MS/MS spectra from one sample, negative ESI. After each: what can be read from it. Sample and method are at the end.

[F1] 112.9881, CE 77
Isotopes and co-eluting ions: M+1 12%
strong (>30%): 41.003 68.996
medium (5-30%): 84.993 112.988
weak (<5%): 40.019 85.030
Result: Likely formula C4H2O4 ([M-H]-, ion C4HO4-). tR 1.5 min.

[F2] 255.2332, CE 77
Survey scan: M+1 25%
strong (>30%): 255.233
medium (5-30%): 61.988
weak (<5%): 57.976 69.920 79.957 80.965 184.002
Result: Composition C16H31O2-; not identified further. tR 1.5 min.

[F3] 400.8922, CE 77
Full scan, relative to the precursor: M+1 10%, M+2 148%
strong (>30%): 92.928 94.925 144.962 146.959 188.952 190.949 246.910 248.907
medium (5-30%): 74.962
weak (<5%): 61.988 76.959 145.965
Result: Reads as inorganic or metal-containing ion. tR 1.5 min.

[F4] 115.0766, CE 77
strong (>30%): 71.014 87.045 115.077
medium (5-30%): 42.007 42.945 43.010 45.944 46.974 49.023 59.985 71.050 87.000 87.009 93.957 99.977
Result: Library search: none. No confident formula. Neutral losses: C2H4 to 87.045. Low-mass fragments fit 87.045 C4H7O2-, 71.050 C4H7O-, 71.014 C3H3O2-. The spectrum may be mixed. tR 1.5 min.

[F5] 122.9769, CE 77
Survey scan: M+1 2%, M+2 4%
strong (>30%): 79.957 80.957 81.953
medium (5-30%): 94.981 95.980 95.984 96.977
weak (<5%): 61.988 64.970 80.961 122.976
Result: Reads as inorganic or metal-containing ion. tR 1.5 min.

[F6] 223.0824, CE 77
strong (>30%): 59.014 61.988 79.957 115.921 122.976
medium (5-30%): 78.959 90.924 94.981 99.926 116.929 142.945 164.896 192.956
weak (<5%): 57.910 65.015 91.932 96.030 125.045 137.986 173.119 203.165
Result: Composition C8H15O7-; not identified further. This scan alone may not settle the call. Much of the strong signal is not assigned to this ion. tR 1.5 min.

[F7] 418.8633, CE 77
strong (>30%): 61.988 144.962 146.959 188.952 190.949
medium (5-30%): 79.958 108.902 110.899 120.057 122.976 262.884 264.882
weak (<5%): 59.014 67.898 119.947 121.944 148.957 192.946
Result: Reads as inorganic or metal-containing ion. tR 1.5 min.

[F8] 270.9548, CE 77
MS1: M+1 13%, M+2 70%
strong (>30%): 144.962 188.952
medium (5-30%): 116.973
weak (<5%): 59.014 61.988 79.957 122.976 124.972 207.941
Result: Reads as inorganic or metal-containing ion. tR 1.5 min.

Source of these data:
Organism: Mus musculus
Instrument: Thermo orbitrap exploris 240
Time: 6 h
Treatment: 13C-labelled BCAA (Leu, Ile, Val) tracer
Material: differentiated brown adipocytes
Genotype: control (empty vector)
Run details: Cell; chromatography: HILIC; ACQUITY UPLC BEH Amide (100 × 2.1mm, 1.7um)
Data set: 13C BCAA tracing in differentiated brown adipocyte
